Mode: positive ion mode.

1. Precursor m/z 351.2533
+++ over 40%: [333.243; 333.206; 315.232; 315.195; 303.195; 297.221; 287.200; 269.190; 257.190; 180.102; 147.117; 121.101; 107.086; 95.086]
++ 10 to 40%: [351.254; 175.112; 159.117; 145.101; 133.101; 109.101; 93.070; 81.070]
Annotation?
Tentative composition C21H35O4+. It comes off at 3.4 min.
Possible structures for C21H34O4 [M+H]+ (probability): 3alpha,20alpha,21-Trihydroxy-5beta-pregnane-11-one, CC12CC(=O)C3C(CCC4CC(O)CCC43C)C1CCC2C(O)CO: 13%; Pregnanetriolone, CC(O)C1(O)CCC2C3CCC4CC(O)CCC4(C)C3C(=O)CC21C: 6%; none of these: 81%
Assigned peaks: 351.254 C21H35O4+ (precursor); 333.243 C21H33O3+ (loss of H2O); 315.232 C21H31O2+ (loss of 2 H2O); 303.195 C19H27O3+ (loss of C2H8O); 297.221 C21H29O+ (loss of 3 H2O); 287.200 C19H27O2+ (loss of C2H8O2); 269.190 C19H25O+ (loss of C2H10O3); 257.190 C18H25O+ (loss of C3H10O3); 175.112 C12H15O+; 159.117 C12H15+; 147.117 C11H15+; 145.101 C11H13+; 133.101 C10H13+; 121.101 C9H13+; 109.101 C8H13+; 107.086 C8H11+; 95.086 C7H11+; 93.070 C7H9+; 81.070 C6H9+

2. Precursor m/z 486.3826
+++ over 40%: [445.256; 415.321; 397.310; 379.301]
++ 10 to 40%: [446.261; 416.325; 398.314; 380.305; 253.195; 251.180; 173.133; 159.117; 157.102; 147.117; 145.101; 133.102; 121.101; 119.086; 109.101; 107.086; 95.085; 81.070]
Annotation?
Likely formula C27H48O6 ([M+NH4]+, ion C27H52NO6+). Likely class: Steroids and steroid derivatives. It comes off at 3.4 min.
Assigned peaks: 415.321 C27H43O3+ (loss of H9NO3); 397.310 C27H41O2+ (loss of H11NO4); 253.195 C19H25+; 251.180 C19H23+; 173.133 C13H17+; 159.117 C12H15+; 157.102 C12H13+; 147.117 C11H15+; 145.101 C11H13+; 133.102 C10H13+; 121.101 C9H13+; 119.086 C9H11+; 109.101 C8H13+; 107.086 C8H11+; 95.085 C7H11+; 81.070 C6H9+

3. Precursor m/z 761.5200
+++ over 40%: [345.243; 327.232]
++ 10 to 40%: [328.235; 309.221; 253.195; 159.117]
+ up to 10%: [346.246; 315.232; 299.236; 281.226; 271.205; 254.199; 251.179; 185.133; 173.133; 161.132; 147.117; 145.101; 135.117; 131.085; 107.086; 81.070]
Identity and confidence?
Tentative composition C44H73O10+. It comes off at 3.5 min.
Possible structures for C22H36O5 [2M+H]+ (probability): Bisnorcholic acid, CC(C(=O)O)C1CCC2C3C(O)CC4CC(O)CCC4(C)C3CC(O)C12C: 30%; Dinoravicholic acid, CC(C(=O)O)C1C(O)CC2C3C(O)CC4CC(O)CCC4(C)C3CCC21C: 13%; Dinorhyocholic acid, CC(C(=O)O)C1CCC2C3C(O)C(O)C4CC(O)CCC4(C)C3CCC12C: 4%; none of these: 53%
Assigned peaks: 345.243 C22H33O3+; 327.232 C22H31O2+; 315.232 C21H31O2+; 309.221 C22H29O+; 299.236 C21H31O+; 281.226 C21H29+; 271.205 C19H27O+; 253.195 C19H25+; 185.133 C14H17+; 173.133 C13H17+; 161.132 C12H17+; 159.117 C12H15+; 147.117 C11H15+; 81.070 C6H9+

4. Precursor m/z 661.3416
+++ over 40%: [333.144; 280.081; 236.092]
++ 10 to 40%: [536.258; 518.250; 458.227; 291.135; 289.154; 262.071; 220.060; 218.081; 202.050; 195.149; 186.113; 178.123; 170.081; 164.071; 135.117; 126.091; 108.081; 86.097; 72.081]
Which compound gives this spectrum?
Tentative composition C33H49N4O10+. This scan alone may not settle the call. It comes off at 3.5 min.
Assigned peaks: 536.258 C26H38N3O9+; 518.250 C26H36N3O8+; 458.227 C24H32N3O6+; 333.144 C17H21N2O5+; 291.135 C15H19N2O4+; 289.154 C16H21N2O3+; 280.081 C13H14NO6+; 262.071 C13H12NO5+; 236.092 C12H14NO4+; 220.060 C11H10NO4+; 218.081 C12H12NO3+; 202.050 C11H8NO3+; 195.149 C11H19N2O+; 186.113 C9H16NO3+; 178.123 C11H16NO+; 170.081 C8H12NO3+; 164.071 C9H10NO2+; 135.117 C10H15+; 126.091 C7H12NO+; 108.081 C7H10N+; 86.097 C5H12N+; 72.081 C4H10N+

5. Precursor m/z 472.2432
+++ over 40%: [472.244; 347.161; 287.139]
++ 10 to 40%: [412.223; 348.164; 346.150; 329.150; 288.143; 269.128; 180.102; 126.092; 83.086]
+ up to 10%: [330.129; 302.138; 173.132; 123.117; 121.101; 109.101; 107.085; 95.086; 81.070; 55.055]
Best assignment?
Tentative composition C25H34N3O6+. It comes off at 3.5 min.
Assigned peaks: 472.244 C25H34N3O6+ (precursor); 412.223 C23H30N3O4+ (loss of C2H4O2); 347.161 C18H23N2O5+; 346.150 C18H22N2O5+•; 329.150 C18H21N2O4+; 302.138 C17H20NO4+; 287.139 C16H19N2O3+; 269.128 C16H17N2O2+; 180.102 C10H14NO2+; 173.132 C13H17+; 126.092 C7H12NO+; 123.117 C9H15+; 121.101 C9H13+; 109.101 C8H13+; 107.085 C8H11+; 95.086 C7H11+; 83.086 C6H11+; 81.070 C6H9+; 55.055 C4H7+

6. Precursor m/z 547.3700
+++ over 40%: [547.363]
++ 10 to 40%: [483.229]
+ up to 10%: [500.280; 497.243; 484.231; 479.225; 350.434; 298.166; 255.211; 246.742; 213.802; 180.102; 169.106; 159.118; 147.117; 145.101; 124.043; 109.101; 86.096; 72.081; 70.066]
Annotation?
By mass alone: 159.118 C12H15+, 147.117 C11H15+, 109.101 C8H13+, 86.096 C5H12N+, 72.081 C4H10N+, 70.066 C4H8N+. Possible markers: 86.096 (leucine or isoleucine immonium), 70.066 (proline immonium). It comes off at 3.5 min.

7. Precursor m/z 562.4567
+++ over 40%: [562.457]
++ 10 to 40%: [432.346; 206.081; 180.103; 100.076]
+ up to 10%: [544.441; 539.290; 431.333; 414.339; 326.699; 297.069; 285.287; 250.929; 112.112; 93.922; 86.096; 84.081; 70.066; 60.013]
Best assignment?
Likely N-acetyl-spermidine-CDCA, CC(=O)NCCCCNCCCNC(=O)CCC(C)C1CCC2C3C(O)CC4CC(O)CCC4(C)C3CCC12C or a close isomer (C33H59N3O4, [M+H]+). It comes off at 3.5 min.
Assigned peaks: 562.457 C33H60N3O4+ (precursor); 432.346 C27H46NO3+; 414.339 C27H44NO2+; 206.081 C11H12NO3+; 180.103 C10H14NO2+; 112.112 C7H14N+; 100.076 C5H10NO+; 86.096 C5H12N+; 84.081 C5H10N+; 70.066 C4H8N+

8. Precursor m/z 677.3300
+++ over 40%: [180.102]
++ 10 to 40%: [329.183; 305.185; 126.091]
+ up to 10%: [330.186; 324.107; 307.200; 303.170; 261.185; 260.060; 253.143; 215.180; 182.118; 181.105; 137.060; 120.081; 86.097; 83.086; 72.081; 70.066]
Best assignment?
By mass alone: 86.097 C5H12N+, 83.086 C6H11+, 70.066 C4H8N+. It comes off at 3.5 min.

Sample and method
Organism or sample type: Rattus norvegicus
Acquired on: Q Exactive
Material: feces
Dataset: ONR RatStudy
